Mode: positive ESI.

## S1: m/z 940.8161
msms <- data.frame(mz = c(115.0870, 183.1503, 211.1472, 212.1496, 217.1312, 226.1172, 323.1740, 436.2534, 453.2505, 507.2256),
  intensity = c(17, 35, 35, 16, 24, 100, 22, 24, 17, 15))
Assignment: Low-mass fragments fit 115.0870 C5H11N2O+. Observed at 5.1 min.

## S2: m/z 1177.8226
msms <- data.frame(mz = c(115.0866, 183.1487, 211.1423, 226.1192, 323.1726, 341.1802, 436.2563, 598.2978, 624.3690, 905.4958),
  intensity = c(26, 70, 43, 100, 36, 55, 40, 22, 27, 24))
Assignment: Low-mass fragments fit 115.0866 C5H11N2O+. Observed at 5.1 min.

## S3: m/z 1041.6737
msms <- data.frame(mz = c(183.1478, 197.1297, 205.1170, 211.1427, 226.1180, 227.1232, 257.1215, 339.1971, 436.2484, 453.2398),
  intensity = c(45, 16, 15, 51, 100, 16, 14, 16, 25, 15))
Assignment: Unassigned. Observed at 5.1 min.

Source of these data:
Species: Homo sapiens
MS platform: maXis
Sample: method: positive ESI, C18 RP-UPLC, maXis Impact, 5 uL injection; material: breast milk; extract: methanol-water (4:1); clinical group: healthy
